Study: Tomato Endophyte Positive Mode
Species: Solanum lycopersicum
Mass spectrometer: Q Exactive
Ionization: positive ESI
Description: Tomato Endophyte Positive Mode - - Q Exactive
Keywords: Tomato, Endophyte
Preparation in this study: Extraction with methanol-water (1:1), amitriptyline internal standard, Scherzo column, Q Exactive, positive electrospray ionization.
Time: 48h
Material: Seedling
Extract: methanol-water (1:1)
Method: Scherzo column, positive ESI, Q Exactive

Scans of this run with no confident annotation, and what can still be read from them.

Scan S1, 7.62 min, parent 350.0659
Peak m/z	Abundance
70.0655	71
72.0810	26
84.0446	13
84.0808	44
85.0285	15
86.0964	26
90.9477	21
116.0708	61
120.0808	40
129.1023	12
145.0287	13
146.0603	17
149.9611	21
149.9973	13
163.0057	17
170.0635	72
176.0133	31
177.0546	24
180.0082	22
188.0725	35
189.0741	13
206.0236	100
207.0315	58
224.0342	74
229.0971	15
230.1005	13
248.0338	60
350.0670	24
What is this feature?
Likely iron adduct ion: FeC12H22O8+. This scan alone may not settle the call. Confidence 0.85.

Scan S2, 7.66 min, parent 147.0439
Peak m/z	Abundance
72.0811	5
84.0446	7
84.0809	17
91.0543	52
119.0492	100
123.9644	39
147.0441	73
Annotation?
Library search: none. No formula scored well. Mass differences fit CO to 119.0492. Low-mass fragments fit 91.0543 C7H7+, 84.0809 C5H10N+, 84.0446 C4H6NO+, 72.0811 C4H10N+. Possible markers: 91.0543 (benzyl or tropylium), 84.0809 (lysine or pipecolate immonium).

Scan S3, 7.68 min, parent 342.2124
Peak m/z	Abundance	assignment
70.0655	80
72.0811	49
73.0651	19	C4H9O+
81.0701	8	C6H9+
84.0446	18
84.0809	68
85.0286	18	C4H5O2+
86.0965	49
97.0284	6	C5H5O2+
110.0717	8
112.1122	29
116.0707	7
118.0866	7
120.0811	16
121.0648	100	C8H9O+
127.0392	6	C6H7O3+
129.1026	16
130.0502	6
135.1017	66	C6H15O3+
136.0620	27
138.0915	16
145.0501	6	C6H9O4+
163.0391	7	C9H7O3+
180.0656	21	C9H10NO3+
180.1018	57	C10H14NO2+
184.1691	7	C11H22NO+
197.1290	6
202.1075	8
Annotation?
Ion formula probably C14H32NO8+. The call may need more than this one scan. Confidence 0.60.

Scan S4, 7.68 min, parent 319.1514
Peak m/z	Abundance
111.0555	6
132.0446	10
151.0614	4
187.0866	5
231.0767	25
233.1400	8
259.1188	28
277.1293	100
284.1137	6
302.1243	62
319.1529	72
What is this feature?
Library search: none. Ranked ion formulas (unconfirmed): C14H19N6O3+ 0.70; C13H23N2O7+ 0.29. Top candidate: [M+H]+ of C14H18N6O3. Under C14H19N6O3+: fragment formulas: 302.1243 C14H16N5O3+, 284.1137 C14H14N5O2+, 277.1293 C13H17N4O3+, 259.1188 C13H15N4O2+, 233.1400 C12H17N4O+, 231.0767 C12H11N2O3+, 187.0866 C11H11N2O+, 151.0614 C6H7N4O+, 132.0446 C8H6NO+, 111.0555 C5H7N2O+. Mass differences fit NH3 to 302.1243.

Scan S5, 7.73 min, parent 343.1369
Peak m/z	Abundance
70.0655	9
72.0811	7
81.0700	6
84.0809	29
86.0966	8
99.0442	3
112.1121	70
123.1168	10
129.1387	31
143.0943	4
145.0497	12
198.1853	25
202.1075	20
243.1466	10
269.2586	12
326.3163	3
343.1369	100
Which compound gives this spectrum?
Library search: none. No formula scored well. Low-mass fragments fit 129.1387 C7H17N2+, 123.1168 C9H15+, 112.1121 C7H14N+, 86.0966 C5H12N+, 84.0809 C5H10N+, 81.0700 C6H9+, 72.0811 C4H10N+, 70.0655 C4H8N+. Possible markers: 84.0809 (lysine or pipecolate immonium).

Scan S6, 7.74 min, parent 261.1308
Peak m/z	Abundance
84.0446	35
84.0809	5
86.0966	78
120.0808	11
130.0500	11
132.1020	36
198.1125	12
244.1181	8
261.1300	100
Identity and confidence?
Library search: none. No formula scored well. Low-mass fragments fit 132.1020 C6H14NO2+, 120.0808 C8H10N+, 86.0966 C5H12N+, 84.0809 C5H10N+, 84.0446 C4H6NO+. Possible markers: 86.0966 (leucine or isoleucine immonium), 84.0446 (glutamate or glutamine fragment).

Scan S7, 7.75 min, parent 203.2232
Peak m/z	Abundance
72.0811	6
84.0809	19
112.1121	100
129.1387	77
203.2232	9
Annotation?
[M+H]+ of C10H26N4: Spermine, NCCCNCCCCNCCCN. Much of the strong signal is not assigned to this ion.

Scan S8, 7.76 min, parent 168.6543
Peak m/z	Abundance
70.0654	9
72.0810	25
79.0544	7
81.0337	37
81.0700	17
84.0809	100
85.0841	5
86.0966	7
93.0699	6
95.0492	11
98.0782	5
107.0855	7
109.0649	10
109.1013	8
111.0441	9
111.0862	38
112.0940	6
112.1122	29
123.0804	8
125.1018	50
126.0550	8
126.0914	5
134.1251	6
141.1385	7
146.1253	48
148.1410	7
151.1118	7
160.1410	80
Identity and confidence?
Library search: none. No formula scored well.

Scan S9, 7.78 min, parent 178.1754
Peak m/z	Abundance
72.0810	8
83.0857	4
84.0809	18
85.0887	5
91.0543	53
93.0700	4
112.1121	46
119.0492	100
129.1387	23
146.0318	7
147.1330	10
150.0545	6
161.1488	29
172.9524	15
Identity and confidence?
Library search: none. No formula scored well. Mass differences fit NH3 to 161.1488, CH5N to 147.1330.

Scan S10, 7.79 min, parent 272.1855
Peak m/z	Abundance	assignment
72.0811	59	C4H10N+
127.1118	9	C8H15O+
184.1697	100	C11H22NO+ loss of C3H4O3
201.1962	6
255.2430	36
Annotation?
C14H26NO4+; most likely C14H25NO4 as [M+H]+. No structure assigned. Confidence 0.72.
Candidates for C14H25NO4 [M+H]+, with the chance of each: CC1(C)CC(OC(=O)CCCC(=O)O)CC(C)(C)N1 15% | something else 85%

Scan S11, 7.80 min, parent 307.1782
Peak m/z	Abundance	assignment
72.0810	7	C4H10N+
84.0809	26	C5H10N+
98.0965	5	C6H12N+
114.1026	17	C5H12N3+
117.0335	4	C8H5O+
119.0492	11	C8H7O+
130.0863	29	C6H12NO2+
131.1293	5	C5H15N4+
145.0285	38	C9H5O2+
147.0441	73	C9H7O2+
161.1286	72	C7H17N2O2+
177.0547	100	C10H9O3+
290.1494	8	C15H20N3O3+ loss of NH3
307.1757	58	C15H23N4O3+ precursor
Identity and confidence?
[M+H]+ of C15H22N4O3; best candidate, uncertain: Feruloyl agmatine, COc1cc(C=CC(=O)NCCCCNC(=N)N)ccc1O. Confidence 0.67.
Candidates for C15H22N4O3 [M+H]+, with the chance of each: Feruloyl agmatine, COc1cc(C=CC(=O)NCCCCNC(=N)N)ccc1O 67% | COc1cc(C=CC(=O)NC(N)=NCCCCN)ccc1O 6% | something else 27%

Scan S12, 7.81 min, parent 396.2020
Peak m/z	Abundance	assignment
84.0809	100	C5H10N+
91.0543	17	C7H7+
144.1020	16	C7H14NO2+
396.2019	37	C20H30NO7+ precursor
What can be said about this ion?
Ion formula probably C20H30NO7+. Confidence 0.72.

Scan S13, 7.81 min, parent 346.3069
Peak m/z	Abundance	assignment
72.0811	6	C4H10N+
84.0809	100	C5H10N+
110.0965	10	C7H12N+
128.1070	21	C7H14NO+
141.1386	6	C8H17N2+
184.1696	42	C11H22NO+
255.2429	8	C15H31N2O+ loss of C3H9NO2
267.2429	6	C16H31N2O+ loss of C2H9NO2
284.2693	28	C16H34N3O+ loss of C2H6O2
310.2845	8	C18H36N3O+ loss of 2 H2O
311.2682	4	C18H35N2O2+ loss of H2O + NH3
328.2957	31	C18H38N3O2+ loss of H2O
What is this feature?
C18H40N3O3+; most likely C18H39N3O3 as [M+H]+. No structure assigned. Confidence 0.71.

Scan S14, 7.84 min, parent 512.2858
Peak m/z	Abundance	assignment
70.0654	8	C4H8N+
84.0809	100	C5H10N+
105.0700	14	C8H9+
109.0650	5	C7H9O+
119.0857	18	C9H11+
126.0914	10	C7H12NO+
144.1020	12	C7H14NO2+
147.1169	26	C11H15+
207.1382	7	C13H19O2+
288.1437	8	C13H22NO6+
304.1389	6	C13H22NO7+
306.1543	30	C13H24NO7+
512.2857	55	C26H42NO9+ precursor
Annotation?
Ion formula probably C26H42NO9+. Confidence 0.53.

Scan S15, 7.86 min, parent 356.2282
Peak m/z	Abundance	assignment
70.0654	5
72.0810	9
73.0651	37	C4H9O+
84.0809	38
85.0843	5
112.1121	100
113.1155	21
117.0910	5	C6H13O2+
129.1387	44
130.1426	6
131.1066	8	C7H15O2+
149.1174	41	C7H17O3+
153.1276	5	C10H17O+
184.1698	5	C11H22NO+
210.1855	35	C13H24NO+
211.1890	14
281.2583	16
282.2621	11
Identity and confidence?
Ion formula probably C15H34NO8+. The call may need more than this one scan. Confidence 0.59.
